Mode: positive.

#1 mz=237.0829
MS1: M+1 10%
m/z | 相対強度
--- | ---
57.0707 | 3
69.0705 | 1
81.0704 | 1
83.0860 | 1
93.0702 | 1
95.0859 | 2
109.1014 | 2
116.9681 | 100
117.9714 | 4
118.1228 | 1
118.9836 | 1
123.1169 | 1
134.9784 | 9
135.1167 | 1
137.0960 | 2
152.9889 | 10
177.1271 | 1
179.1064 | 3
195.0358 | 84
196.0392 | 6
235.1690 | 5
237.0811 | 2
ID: Probably not a sample metabolite as such: calcium adduct ion, CaC8H21O3S+. A better scan would help confirm this. Retention time: 22.2 min. Collision energy 30.

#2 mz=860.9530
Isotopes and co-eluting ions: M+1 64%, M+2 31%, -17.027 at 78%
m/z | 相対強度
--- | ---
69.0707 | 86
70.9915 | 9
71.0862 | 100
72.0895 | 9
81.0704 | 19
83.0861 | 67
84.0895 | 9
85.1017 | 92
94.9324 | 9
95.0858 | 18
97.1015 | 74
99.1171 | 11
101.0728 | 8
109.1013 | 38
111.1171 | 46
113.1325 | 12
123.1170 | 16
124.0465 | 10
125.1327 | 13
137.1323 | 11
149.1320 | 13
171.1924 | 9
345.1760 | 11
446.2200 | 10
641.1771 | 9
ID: Small ions: 137.1323 C10H17+, 125.1327 C9H17+, 113.1325 C8H17+, 111.1171 C8H15+, 109.1013 C8H13+, 99.1171 C7H15+, 97.1015 C7H13+, 95.0858 C7H11+, 85.1017 C6H13+, 83.0861 C6H11+, 81.0704 C6H9+, 71.0862 C5H11+. Formula: undetermined. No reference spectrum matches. Retention time: 22.2 min. Collision energy 30.

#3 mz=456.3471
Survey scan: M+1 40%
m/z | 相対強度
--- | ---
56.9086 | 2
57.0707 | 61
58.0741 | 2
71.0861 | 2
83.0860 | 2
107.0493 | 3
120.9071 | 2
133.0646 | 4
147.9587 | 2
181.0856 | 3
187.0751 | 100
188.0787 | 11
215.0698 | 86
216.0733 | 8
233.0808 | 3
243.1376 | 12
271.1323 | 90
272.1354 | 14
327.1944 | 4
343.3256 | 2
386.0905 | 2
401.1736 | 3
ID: Tentative composition C29H46NO3+. Retention time: 22.2 min. Collision energy 30.
Peaks:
- m/z 57.0707 C4H9+
- m/z 187.0751 C12H11O2+
- m/z 215.0698 C13H11O3+
- m/z 243.1376 C16H19O2+

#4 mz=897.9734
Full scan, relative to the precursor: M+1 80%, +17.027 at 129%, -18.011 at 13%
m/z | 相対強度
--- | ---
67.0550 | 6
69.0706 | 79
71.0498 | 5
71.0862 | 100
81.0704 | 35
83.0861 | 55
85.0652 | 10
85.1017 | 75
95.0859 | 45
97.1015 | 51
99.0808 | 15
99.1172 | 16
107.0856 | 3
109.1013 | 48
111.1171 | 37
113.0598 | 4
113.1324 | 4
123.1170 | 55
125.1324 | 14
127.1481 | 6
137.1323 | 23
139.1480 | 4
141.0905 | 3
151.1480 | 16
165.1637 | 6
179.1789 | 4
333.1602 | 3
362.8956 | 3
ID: Small ions: 165.1637 C12H21+, 151.1480 C11H19+, 137.1323 C10H17+, 127.1481 C9H19+, 125.1324 C9H17+, 111.1171 C8H15+, 109.1013 C8H13+, 99.1172 C7H15+, 99.0808 C6H11O+, 97.1015 C7H13+, 95.0859 C7H11+, 85.1017 C6H13+, 85.0652 C5H9O+, 83.0861 C6H11+, 81.0704 C6H9+, 71.0862 C5H11+, 69.0706 C5H9+, 67.0550 C5H7+. Formula: undetermined. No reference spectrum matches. Retention time: 22.2 min. Collision energy 30.

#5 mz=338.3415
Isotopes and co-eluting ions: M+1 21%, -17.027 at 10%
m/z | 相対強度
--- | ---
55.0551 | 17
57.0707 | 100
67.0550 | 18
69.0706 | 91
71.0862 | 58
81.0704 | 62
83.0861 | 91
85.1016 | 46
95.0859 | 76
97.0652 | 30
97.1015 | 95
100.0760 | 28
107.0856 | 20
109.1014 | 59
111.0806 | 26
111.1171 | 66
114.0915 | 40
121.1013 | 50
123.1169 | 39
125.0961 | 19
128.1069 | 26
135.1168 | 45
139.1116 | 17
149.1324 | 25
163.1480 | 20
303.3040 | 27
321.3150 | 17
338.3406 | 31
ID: Likely formula C22H43NO ([M+H]+, ion C22H44NO+). Class: Fatty Acyls. Retention time: 22.2 min. Collision energy 30.
Peaks:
- m/z 55.0551 C4H7+
- m/z 57.0707 C4H9+
- m/z 67.0550 C5H7+
- m/z 69.0706 C5H9+
- m/z 71.0862 C5H11+
- m/z 81.0704 C6H9+
- m/z 83.0861 C6H11+
- m/z 85.1016 C6H13+
- m/z 95.0859 C7H11+
- m/z 97.0652 C6H9O+
- m/z 97.1015 C7H13+
- m/z 100.0760 C5H10NO+
- m/z 107.0856 C8H11+
- m/z 109.1014 C8H13+
- m/z 111.0806 C7H11O+
- m/z 111.1171 C8H15+
- m/z 114.0915 C6H12NO+
- m/z 121.1013 C9H13+
- m/z 125.0961 C8H13O+
- m/z 128.1069 C7H14NO+
- m/z 135.1168 C10H15+
- m/z 139.1116 C9H15O+ (C13H29N lost)
- m/z 149.1324 C11H17+ (C11H27NO lost)
- m/z 163.1480 C12H19+ (C10H25NO lost)
- m/z 321.3150 C22H41O+ (NH3 lost)
- m/z 338.3406 precursor

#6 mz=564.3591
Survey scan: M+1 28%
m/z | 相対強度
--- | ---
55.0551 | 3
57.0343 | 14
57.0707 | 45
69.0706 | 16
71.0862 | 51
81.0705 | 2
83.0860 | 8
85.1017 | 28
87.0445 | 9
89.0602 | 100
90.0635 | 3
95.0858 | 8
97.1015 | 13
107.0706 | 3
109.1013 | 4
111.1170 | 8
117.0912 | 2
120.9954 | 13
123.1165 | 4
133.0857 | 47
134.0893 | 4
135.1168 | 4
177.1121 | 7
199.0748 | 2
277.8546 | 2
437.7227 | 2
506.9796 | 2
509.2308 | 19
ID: [M+NH4]+ of C24H50O13; a weak lead is dodecaethylene glycol, OCCOCCOCCOCCOCCOCCOCCOCCOCCOCCOCCOCCO or something close to it. Class: Organooxygen compounds. Retention time: 22.2 min. Collision energy 30.
Peaks:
- m/z 57.0343 C3H5O+
- m/z 57.0707 C4H9+
- m/z 69.0706 C5H9+
- m/z 71.0862 C5H11+
- m/z 83.0860 C6H11+
- m/z 85.1017 C6H13+
- m/z 87.0445 C4H7O2+
- m/z 89.0602 C4H9O2+
- m/z 95.0858 C7H11+
- m/z 97.1015 C7H13+
- m/z 109.1013 C8H13+
- m/z 111.1170 C8H15+
- m/z 133.0857 C6H13O3+
- m/z 177.1121 C8H17O4+
Candidates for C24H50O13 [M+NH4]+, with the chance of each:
- dodecaethylene glycol, OCCOCCOCCOCCOCCOCCOCCOCCOCCOCCOCCOCCO 0.44
- something else 0.56

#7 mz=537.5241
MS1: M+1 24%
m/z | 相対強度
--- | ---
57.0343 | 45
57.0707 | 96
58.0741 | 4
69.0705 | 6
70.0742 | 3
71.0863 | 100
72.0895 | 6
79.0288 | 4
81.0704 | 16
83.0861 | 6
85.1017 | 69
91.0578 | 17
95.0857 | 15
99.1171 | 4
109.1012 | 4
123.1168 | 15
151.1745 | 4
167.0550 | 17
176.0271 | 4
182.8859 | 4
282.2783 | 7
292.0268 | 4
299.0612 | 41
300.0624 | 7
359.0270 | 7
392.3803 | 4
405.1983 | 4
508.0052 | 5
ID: Tentative composition C35H69O3+. Retention time: 22.2 min. Collision energy 30.
Peaks:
- m/z 57.0343 C3H5O+
- m/z 57.0707 C4H9+
- m/z 69.0705 C5H9+
- m/z 71.0863 C5H11+
- m/z 81.0704 C6H9+
- m/z 83.0861 C6H11+
- m/z 85.1017 C6H13+
- m/z 95.0857 C7H11+
- m/z 99.1171 C7H15+
- m/z 109.1012 C8H13+

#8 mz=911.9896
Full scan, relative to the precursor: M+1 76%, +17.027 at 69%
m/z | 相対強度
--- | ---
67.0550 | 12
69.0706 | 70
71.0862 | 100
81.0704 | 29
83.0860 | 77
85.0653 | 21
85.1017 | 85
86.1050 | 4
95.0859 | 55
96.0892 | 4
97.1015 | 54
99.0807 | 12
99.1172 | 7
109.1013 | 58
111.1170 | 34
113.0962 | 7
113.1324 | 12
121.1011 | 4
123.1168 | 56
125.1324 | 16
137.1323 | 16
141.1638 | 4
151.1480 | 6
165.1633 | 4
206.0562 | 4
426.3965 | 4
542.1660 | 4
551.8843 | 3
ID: Small ions: 151.1480 C11H19+, 137.1323 C10H17+, 125.1324 C9H17+, 113.1324 C8H17+, 113.0962 C7H13O+, 111.1170 C8H15+, 109.1013 C8H13+, 99.1172 C7H15+, 99.0807 C6H11O+, 97.1015 C7H13+, 95.0859 C7H11+, 85.1017 C6H13+, 85.0653 C5H9O+, 83.0860 C6H11+, 81.0704 C6H9+, 71.0862 C5H11+, 69.0706 C5H9+, 67.0550 C5H7+. Formula: undetermined. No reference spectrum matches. Retention time: 22.2 min. Collision energy 30.

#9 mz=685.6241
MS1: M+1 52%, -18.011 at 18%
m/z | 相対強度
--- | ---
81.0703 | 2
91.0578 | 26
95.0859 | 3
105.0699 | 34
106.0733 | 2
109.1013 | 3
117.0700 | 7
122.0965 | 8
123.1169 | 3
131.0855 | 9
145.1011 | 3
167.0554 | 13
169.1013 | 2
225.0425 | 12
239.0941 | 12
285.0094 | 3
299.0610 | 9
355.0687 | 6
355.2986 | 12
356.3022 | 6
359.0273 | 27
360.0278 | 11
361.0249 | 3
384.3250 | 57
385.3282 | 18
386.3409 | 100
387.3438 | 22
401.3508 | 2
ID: Small ions: 131.0855 C10H11+, 122.0965 C8H12N+, 117.0700 C9H9+, 105.0699 C8H9+. Tentative formulas, best first: C42H86O4P+ (score 0.14, explains 50%). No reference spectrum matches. Retention time: 22.3 min. Collision energy 30.

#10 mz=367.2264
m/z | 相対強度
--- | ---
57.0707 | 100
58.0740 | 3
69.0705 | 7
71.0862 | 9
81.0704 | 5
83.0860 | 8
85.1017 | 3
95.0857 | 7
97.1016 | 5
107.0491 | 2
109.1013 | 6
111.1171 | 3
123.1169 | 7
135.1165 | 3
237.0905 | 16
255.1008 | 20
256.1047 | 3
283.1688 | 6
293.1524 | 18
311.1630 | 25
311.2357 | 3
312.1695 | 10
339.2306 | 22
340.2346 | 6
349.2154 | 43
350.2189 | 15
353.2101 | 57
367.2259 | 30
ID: Likely formula C24H30O3 ([M+H]+, ion C24H31O3+). Retention time: 22.3 min. Collision energy 30.

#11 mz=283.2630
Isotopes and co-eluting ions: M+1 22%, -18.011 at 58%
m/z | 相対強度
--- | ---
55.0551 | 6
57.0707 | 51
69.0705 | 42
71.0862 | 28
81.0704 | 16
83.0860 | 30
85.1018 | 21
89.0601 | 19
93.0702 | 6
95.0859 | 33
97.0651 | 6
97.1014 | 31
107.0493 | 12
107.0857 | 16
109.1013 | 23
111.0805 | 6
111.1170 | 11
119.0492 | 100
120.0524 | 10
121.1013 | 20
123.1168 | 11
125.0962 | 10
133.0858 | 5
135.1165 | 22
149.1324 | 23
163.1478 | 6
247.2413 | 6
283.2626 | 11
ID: Composition C18H35O2+; not identified further. Retention time: 22.3 min. Collision energy 30.
Peaks:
- m/z 55.0551 C4H7+
- m/z 57.0707 C4H9+
- m/z 69.0705 C5H9+
- m/z 71.0862 C5H11+
- m/z 81.0704 C6H9+
- m/z 83.0860 C6H11+
- m/z 85.1018 C6H13+ (C12H22O2 lost)
- m/z 93.0702 C7H9+ (C11H26O2 lost)
- m/z 95.0859 C7H11+ (C11H24O2 lost)
- m/z 97.0651 C6H9O+ (C12H26O lost)
- m/z 97.1014 C7H13+ (C11H22O2 lost)
- m/z 107.0857 C8H11+ (C10H24O2 lost)
- m/z 109.1013 C8H13+ (C10H22O2 lost)
- m/z 111.0805 C7H11O+ (C11H24O lost)
- m/z 111.1170 C8H15+ (C10H20O2 lost)
- m/z 121.1013 C9H13+ (C9H22O2 lost)
- m/z 125.0962 C8H13O+ (C10H22O lost)
- m/z 135.1165 C10H15+ (C8H20O2 lost)
- m/z 149.1324 C11H17+ (C7H18O2 lost)
- m/z 283.2626 precursor

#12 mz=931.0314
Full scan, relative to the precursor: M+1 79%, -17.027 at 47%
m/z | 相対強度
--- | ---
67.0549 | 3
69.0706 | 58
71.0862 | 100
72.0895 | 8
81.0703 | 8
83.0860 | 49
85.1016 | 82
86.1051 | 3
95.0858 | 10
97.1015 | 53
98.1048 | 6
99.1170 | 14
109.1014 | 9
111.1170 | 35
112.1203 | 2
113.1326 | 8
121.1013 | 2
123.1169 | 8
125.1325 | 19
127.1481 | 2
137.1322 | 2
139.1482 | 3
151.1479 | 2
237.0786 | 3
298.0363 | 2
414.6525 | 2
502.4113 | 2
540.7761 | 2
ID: Small ions: 125.1325 C9H17+, 113.1326 C8H17+, 111.1170 C8H15+, 109.1014 C8H13+, 99.1170 C7H15+, 97.1015 C7H13+, 95.0858 C7H11+, 85.1016 C6H13+, 83.0860 C6H11+, 81.0703 C6H9+, 71.0862 C5H11+, 69.0706 C5H9+. Formula: undetermined. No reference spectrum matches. Retention time: 22.3 min. Collision energy 30.

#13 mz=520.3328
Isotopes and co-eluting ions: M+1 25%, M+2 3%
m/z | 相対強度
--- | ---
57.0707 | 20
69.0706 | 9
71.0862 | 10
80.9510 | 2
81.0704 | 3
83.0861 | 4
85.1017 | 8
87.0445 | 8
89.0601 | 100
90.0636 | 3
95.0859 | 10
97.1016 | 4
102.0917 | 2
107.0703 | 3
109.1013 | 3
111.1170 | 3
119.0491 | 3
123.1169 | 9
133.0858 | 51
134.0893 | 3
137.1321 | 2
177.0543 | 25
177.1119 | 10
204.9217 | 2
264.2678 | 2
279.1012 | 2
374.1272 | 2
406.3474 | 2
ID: [M+NH4]+ of C22H46O12; best candidate, uncertain: undecaethylene glycol, OCCOCCOCCOCCOCCOCCOCCOCCOCCOCCOCCO. Class: Organooxygen compounds. Retention time: 22.3 min. Collision energy 30.
Peaks:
- m/z 57.0707 C4H9+
- m/z 69.0706 C5H9+
- m/z 71.0862 C5H11+
- m/z 83.0861 C6H11+
- m/z 85.1017 C6H13+
- m/z 87.0445 C4H7O2+
- m/z 89.0601 C4H9O2+
- m/z 95.0859 C7H11+
- m/z 133.0858 C6H13O3+
- m/z 177.0543 C10H9O3+
- m/z 177.1119 C8H17O4+
Candidates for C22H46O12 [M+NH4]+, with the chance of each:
- undecaethylene glycol, OCCOCCOCCOCCOCCOCCOCCOCCOCCOCCOCCO 0.64
- something else 0.36

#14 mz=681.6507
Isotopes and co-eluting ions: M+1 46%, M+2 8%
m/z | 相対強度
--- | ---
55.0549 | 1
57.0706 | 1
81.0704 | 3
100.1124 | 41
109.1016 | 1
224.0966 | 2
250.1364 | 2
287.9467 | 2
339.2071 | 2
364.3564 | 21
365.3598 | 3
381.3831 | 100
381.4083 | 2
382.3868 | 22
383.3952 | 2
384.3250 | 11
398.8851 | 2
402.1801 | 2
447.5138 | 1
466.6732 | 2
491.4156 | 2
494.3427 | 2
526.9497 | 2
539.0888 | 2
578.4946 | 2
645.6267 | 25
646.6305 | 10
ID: Composition C42H85N2O4+; not identified further. Retention time: 22.3 min. Collision energy 30.

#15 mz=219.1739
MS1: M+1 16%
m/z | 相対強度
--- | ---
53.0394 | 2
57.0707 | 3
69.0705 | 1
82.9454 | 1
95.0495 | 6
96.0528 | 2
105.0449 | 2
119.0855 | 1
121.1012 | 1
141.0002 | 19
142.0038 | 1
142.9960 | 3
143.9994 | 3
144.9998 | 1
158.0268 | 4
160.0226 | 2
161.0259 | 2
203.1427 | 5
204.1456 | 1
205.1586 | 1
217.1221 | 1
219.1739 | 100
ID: Tentative composition C15H23O+. Retention time: 22.3 min. Collision energy 30.

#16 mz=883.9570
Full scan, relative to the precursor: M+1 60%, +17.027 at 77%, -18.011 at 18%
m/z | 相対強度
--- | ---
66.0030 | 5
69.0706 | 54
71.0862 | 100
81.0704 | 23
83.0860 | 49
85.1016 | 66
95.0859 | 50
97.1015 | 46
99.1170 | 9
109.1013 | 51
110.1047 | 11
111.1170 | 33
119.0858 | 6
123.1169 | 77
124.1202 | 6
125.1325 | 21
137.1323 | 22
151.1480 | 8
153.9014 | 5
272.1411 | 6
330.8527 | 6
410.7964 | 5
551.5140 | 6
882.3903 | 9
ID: Small ions: 151.1480 C11H19+, 137.1323 C10H17+, 125.1325 C9H17+, 119.0858 C9H11+, 111.1170 C8H15+, 109.1013 C8H13+, 99.1170 C7H15+, 97.1015 C7H13+, 95.0859 C7H11+, 85.1016 C6H13+, 83.0860 C6H11+, 81.0704 C6H9+, 71.0862 C5H11+, 69.0706 C5H9+. Formula: undetermined. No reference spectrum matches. Retention time: 22.3 min. Collision energy 30.

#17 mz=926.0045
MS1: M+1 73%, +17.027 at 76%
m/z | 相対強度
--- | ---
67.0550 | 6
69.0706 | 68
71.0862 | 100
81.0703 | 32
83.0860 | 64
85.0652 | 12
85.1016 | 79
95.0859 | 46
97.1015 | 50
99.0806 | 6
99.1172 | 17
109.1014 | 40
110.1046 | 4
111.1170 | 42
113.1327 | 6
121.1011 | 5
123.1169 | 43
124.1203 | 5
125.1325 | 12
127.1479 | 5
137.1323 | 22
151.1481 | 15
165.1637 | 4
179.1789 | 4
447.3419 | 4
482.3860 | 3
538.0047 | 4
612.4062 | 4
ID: Small ions: 151.1481 C11H19+, 137.1323 C10H17+, 125.1325 C9H17+, 121.1011 C9H13+, 113.1327 C8H17+, 111.1170 C8H15+, 109.1014 C8H13+, 99.1172 C7H15+, 99.0806 C6H11O+, 97.1015 C7H13+, 95.0859 C7H11+, 85.1016 C6H13+, 85.0652 C5H9O+, 83.0860 C6H11+, 81.0703 C6H9+, 71.0862 C5H11+, 69.0706 C5H9+, 67.0550 C5H7+. Formula: undetermined. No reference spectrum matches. Retention time: 22.3 min. Collision energy 30.

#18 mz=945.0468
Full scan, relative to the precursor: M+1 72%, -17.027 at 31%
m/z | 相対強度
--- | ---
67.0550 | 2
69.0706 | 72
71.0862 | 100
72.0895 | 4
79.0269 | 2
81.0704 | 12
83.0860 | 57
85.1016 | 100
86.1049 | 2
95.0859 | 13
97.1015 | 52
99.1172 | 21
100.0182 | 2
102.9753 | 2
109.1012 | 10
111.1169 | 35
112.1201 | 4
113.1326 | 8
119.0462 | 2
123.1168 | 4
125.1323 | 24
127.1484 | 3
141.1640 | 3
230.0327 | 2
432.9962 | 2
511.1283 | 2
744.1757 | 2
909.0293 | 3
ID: Small ions: 125.1323 C9H17+, 113.1326 C8H17+, 111.1169 C8H15+, 109.1012 C8H13+, 99.1172 C7H15+, 97.1015 C7H13+, 95.0859 C7H11+, 85.1016 C6H13+, 83.0860 C6H11+, 81.0704 C6H9+, 71.0862 C5H11+, 69.0706 C5H9+. Formula: undetermined. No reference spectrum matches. Retention time: 22.3 min. Collision energy 30.

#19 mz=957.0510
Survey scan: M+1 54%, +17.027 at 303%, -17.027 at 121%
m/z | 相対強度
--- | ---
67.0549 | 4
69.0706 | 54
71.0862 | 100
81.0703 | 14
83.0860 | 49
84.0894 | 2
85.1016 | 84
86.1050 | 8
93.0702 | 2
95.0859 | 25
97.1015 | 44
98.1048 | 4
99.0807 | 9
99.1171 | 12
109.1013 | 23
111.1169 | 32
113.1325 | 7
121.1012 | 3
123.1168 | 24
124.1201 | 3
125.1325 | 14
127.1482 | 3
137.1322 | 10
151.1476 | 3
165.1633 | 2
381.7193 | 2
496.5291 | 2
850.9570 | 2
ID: Small ions: 137.1322 C10H17+, 125.1325 C9H17+, 113.1325 C8H17+, 111.1169 C8H15+, 109.1013 C8H13+, 99.1171 C7H15+, 99.0807 C6H11O+, 97.1015 C7H13+, 95.0859 C7H11+, 85.1016 C6H13+, 83.0860 C6H11+, 81.0703 C6H9+, 71.0862 C5H11+, 69.0706 C5H9+. Formula: undetermined. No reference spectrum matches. Retention time: 22.3 min. Collision energy 30.

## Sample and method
Source: Cricetulus griseus
MS platform: Thermo Q Exactive Orbitrap
Sample: extract: acidified chloroform/methanol (1:2); material: Golgi membrane from CHO cells; Golgi membrane sample; chromatography: Reversed phase; ACQUITY BEH C8 column (2.1 × 100 mm, 1.7 µm)
Title: Analysis of short chain phosphatidylcholine (PC) on the Golgi membrane
Accession: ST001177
